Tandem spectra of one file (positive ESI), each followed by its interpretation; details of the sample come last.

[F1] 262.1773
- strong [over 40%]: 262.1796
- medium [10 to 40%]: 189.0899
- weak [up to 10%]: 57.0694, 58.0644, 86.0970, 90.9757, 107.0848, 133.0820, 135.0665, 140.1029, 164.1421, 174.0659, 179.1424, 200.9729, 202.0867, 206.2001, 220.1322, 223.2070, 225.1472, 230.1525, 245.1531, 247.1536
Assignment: Ion formula probably C16H24NO2+. RT = 13.4 min

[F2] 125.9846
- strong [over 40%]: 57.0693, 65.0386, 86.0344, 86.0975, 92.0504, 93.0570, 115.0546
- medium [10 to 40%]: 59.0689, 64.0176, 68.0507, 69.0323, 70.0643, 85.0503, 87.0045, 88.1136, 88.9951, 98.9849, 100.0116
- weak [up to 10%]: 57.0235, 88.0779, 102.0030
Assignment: Unassigned. RT = 16.7 min

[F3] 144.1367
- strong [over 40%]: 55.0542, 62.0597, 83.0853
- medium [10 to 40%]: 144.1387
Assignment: Tentatively 2-(cyclohexylamino)ethanol, OCCNC1CCCCC1 (C8H17NO, [M+H]+). Class: Organonitrogen compounds. RT = 9.1 min.
Ranked candidates for C8H17NO [M+H]+: 2-(cyclohexylamino)ethanol, OCCNC1CCCCC1: 60%; not listed: 40%
Peak assignments: 55.0542 = C4H7+ (loss of C4H11NO); 62.0597 = C2H8NO+ (loss of C6H10); 83.0853 = C6H11+ (loss of C2H7NO); 144.1387 = C8H18NO+ (precursor)

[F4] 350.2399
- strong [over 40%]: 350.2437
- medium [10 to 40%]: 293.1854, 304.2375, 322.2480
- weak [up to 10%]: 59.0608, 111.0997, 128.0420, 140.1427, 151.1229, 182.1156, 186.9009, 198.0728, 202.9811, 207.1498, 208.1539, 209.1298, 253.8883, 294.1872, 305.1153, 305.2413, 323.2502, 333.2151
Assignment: Neutral losses: CO to 322.2480, CH2O2 to 304.2375. Formula candidates: C19H32N3O3+ (46% of fragment height). The first would be C19H31N3O3 as [M+H]+. If C19H32N3O3+: fragment formulas: 322.2480 C18H32N3O2+, 304.2375 C18H30N3O+, 293.1854 C16H25N2O3+, 207.1498 C12H19N2O+, 151.1229 C9H15N2+, 140.1427 C9H18N+, 59.0608 C2H7N2+. RT = 9.1 min

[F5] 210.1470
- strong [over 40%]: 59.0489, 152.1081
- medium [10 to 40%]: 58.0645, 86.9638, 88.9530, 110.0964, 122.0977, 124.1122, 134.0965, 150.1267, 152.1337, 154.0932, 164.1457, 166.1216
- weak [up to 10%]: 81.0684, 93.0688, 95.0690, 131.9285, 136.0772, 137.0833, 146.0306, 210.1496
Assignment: C12H20NO2+; most likely C12H19NO2 as [M+H]+. No structure assigned. RT = 10.4 min

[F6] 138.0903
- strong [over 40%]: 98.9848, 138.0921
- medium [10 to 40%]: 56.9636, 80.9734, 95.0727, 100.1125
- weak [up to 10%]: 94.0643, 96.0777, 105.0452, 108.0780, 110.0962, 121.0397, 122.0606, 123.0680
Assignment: Ion formula probably C8H12NO+. Much of the strong signal is not assigned to this ion. RT = 17.1 min

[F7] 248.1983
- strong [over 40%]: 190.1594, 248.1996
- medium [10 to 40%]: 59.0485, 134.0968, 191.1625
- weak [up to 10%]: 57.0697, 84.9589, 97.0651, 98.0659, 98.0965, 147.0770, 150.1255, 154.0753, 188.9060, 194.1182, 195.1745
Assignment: C16H26NO+; most likely C16H25NO as [M+H]+. No structure assigned. RT = 12.0 min.
Peak assignments: 57.0697 = C4H9+ (loss of C12H17NO); 59.0485 = C3H7O+ (loss of C13H19N); 97.0651 = C6H9O+ (loss of C10H17N); 98.0965 = C6H12N+ (loss of C10H14O); 134.0968 = C9H12N+ (loss of C7H14O); 190.1594 = C13H20N+ (loss of C3H6O); 195.1745 = C13H23O+ (loss of C3H3N); 248.1996 = C16H26NO+ (precursor)

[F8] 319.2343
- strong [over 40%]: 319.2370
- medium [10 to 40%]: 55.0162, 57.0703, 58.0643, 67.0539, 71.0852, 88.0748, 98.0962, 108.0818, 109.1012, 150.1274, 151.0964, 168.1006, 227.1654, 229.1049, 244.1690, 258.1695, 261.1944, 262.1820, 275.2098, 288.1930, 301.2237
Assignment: Low-mass fragments fit 150.1274 C10H16N+, 109.1012 C8H13+, 98.0962 C6H12N+, 71.0852 C5H11+, 67.0539 C5H7+, 58.0643 C3H8N+, 57.0703 C4H9+. RT = 10.5 min

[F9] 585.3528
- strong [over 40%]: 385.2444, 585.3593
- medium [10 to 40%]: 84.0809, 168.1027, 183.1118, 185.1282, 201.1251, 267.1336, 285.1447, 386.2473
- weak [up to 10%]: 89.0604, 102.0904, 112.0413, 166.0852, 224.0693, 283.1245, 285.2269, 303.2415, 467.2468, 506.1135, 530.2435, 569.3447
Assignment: Tentatively dehydroxynocardamine, O=C1CCC(O)=NCCCCCN=C(O)CCC(O)=NCCCCCN(O)C(=O)CCC(O)=NCCCCCN1O (C27H48N6O8, [M+H]+). Class: Macrolactams. RT = 11.4 min.
Ranked candidates for C27H48N6O8 [M+H]+: dehydroxynocardamine, O=C1CCC(O)=NCCCCCN=C(O)CCC(O)=NCCCCCN(O)C(=O)CCC(O)=NCCCCCN1O: 57%; O=C1CCC(=O)NCCCCCN(O)C(=O)CCC(=O)NCCCCCNC(=O)CCC(=O)N(O)CCCCCN1 (in silico): 5%; not listed: 38%
Peak assignments: 84.0809 = C5H10N+; 166.0852 = C7H10N4O+•; 168.1027 = C9H14NO2+; 183.1118 = C7H13N5O+•; 185.1282 = C9H17N2O2+; 201.1251 = C12H15N3+•; 267.1336 = C13H19N2O4+; 385.2444 = C18H33N4O5+; 585.3593 = C27H49N6O8+ (precursor)

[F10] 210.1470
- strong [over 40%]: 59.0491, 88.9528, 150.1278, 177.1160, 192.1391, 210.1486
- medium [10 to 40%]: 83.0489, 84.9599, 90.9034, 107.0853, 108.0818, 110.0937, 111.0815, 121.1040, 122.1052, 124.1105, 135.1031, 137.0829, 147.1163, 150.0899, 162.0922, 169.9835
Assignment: C12H20NO2+; most likely C12H19NO2 as [M+H]+. No structure assigned. RT = 12.7 min.
Peak assignments: 59.0491 = C3H7O+ (loss of C9H13NO); 83.0489 = C5H7O+ (loss of C7H13NO); 107.0853 = C8H11+ (loss of C4H9NO2); 111.0815 = C7H11O+ (loss of C5H9NO); 137.0829 = C8H11NO+•; 147.1163 = C11H15+ (loss of CH5NO2); 150.1278 = C10H16N+ (loss of C2H4O2); 162.0922 = C10H12NO+ (loss of C2H8O); 192.1391 = C12H18NO+ (loss of H2O); 210.1486 = C12H20NO2+ (precursor)

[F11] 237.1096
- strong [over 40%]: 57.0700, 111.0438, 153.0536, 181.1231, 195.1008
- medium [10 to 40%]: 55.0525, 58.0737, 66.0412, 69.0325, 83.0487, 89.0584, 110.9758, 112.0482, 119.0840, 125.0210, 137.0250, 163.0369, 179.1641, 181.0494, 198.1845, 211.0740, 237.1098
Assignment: Composition C13H17O4+; not identified further. RT = 13.7 min

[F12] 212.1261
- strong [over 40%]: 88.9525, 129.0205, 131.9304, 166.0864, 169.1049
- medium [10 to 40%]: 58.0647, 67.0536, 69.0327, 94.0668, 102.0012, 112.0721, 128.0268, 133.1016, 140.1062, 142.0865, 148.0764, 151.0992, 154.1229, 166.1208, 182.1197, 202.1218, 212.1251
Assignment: Composition C11H18NO3+; not identified further. Much of the strong signal is not assigned to this ion. RT = 13.1 min

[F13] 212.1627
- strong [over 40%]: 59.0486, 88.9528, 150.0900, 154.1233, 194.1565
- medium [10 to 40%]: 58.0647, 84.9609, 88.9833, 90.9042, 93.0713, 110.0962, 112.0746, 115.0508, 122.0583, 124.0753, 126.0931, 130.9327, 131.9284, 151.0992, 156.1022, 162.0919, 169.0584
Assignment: C12H22NO2+; most likely C12H21NO2 as [M+H]+. No structure assigned. RT = 8.6 min

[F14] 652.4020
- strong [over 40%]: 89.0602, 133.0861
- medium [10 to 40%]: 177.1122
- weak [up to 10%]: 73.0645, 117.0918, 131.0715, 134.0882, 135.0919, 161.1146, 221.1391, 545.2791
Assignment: [M+NH4]+ of C28H58O15, probably HO-PEG14-OH, OCCOCCOCCOCCOCCOCCOCCOCCOCCOCCOCCOCCOCCOCCO. Class: Organooxygen compounds. RT = 12.2 min.
Ranked candidates for C28H58O15 [M+NH4]+: HO-PEG14-OH, OCCOCCOCCOCCOCCOCCOCCOCCOCCOCCOCCOCCOCCOCCO: 83%; not listed: 17%
Peak assignments: 73.0645 = C4H9O+; 89.0602 = C4H9O2+; 117.0918 = C6H13O2+; 133.0861 = C6H13O3+; 177.1122 = C8H17O4+; 221.1391 = C10H21O5+

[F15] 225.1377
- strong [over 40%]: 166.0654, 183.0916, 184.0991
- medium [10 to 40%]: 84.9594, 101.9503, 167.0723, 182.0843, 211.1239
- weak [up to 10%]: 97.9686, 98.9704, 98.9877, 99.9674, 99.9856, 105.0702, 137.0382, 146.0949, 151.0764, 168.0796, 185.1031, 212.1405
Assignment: Ion formula probably C15H17N2+. This spectrum alone may not be enough to confirm it. RT = 14.3 min.
Peak assignments: 105.0702 = C8H9+ (loss of C7H8N2); 166.0654 = C12H8N+ (loss of C3H9N); 167.0723 = C12H9N+•; 182.0843 = C12H10N2+•; 183.0916 = C12H11N2+ (loss of C3H6); 184.0991 = C12H12N2+•; 211.1239 = C14H15N2+ (loss of CH2)

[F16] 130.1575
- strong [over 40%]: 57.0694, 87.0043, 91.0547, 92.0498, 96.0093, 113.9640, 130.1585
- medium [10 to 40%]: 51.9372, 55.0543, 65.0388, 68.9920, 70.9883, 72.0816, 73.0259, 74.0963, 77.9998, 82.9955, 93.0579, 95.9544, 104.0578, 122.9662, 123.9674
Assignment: Ion formula probably C8H20N+. Much of the strong signal is not assigned to this ion. RT = 19.5 min

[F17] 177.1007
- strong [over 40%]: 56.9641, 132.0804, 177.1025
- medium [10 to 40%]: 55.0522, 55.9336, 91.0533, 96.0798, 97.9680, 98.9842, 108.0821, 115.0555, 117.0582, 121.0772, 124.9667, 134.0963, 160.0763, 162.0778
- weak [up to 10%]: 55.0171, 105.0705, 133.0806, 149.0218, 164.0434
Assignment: Composition C10H13N2O+; not identified further. RT = 11.1 min

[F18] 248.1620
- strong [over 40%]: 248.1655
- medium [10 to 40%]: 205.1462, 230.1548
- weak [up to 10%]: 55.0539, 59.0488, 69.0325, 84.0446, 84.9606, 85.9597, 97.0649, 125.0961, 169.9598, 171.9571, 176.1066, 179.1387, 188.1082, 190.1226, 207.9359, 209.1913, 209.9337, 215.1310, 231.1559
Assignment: C15H22NO2+; most likely C15H21NO2 as [M+H]+. No structure assigned. RT = 15.1 min.
Peak assignments: 55.0539 = C4H7+ (loss of C11H15NO2); 59.0488 = C3H7O+ (loss of C12H15NO); 69.0325 = C4H5O+ (loss of C11H17NO); 84.0446 = C4H6NO+ (loss of C11H16O); 97.0649 = C6H9O+ (loss of C9H13NO); 125.0961 = C8H13O+ (loss of C7H9NO); 176.1066 = C11H14NO+ (loss of C4H8O); 190.1226 = C12H16NO+ (loss of C3H6O); 205.1462 = C13H19NO+•; 215.1310 = C14H17NO+•; 230.1548 = C15H20NO+ (loss of H2O); 248.1655 = C15H22NO2+ (precursor)

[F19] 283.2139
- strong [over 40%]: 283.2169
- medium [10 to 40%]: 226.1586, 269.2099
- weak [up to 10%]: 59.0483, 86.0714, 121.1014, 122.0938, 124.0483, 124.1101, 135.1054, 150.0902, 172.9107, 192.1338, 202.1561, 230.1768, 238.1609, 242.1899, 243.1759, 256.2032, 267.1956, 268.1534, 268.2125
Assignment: Low-mass fragments fit 121.1014 C9H13+, 86.0714 C3H8N3+. RT = 16.9 min

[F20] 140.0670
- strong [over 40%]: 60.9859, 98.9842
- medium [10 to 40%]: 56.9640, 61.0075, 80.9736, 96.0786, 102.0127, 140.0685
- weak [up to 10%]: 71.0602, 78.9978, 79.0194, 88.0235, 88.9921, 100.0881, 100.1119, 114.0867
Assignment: Neutral losses: CO2 to 96.0786. Low-mass fragments fit 71.0602 C3H7N2+. RT = 11.1 min

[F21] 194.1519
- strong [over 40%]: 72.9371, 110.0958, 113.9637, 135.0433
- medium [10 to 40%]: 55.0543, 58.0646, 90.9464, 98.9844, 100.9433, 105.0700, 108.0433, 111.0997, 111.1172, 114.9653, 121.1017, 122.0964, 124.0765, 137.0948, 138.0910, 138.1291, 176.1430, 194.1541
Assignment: C12H20NO+; most likely C12H19NO as [M+H]+. No structure assigned. Much of the strong signal is not assigned to this ion. RT = 10.5 min

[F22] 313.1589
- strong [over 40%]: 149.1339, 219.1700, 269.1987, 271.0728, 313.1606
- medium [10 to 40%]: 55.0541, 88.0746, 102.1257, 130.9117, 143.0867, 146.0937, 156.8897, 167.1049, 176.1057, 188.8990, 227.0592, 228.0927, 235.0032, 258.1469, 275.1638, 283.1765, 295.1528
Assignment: Neutral losses: C6H10O4 to 167.1049. Low-mass fragments fit 55.0541 C4H7+. RT = 18.5 min

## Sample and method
Organism or sample type: Streptomyces sp.
Study design: An endophytic Streptomyces strain from Citrus was cultured in two media and analysed by LC-MS for molecular networking. Culture broth (Meio) and mycelium (Micelio) extracts, some with XAD resin, were compared.
Sample: medium: GYM; material: mycelium; strain: CBMAI 2043
Data set: Endophytic Streptomyces sp. CBMAI 2043
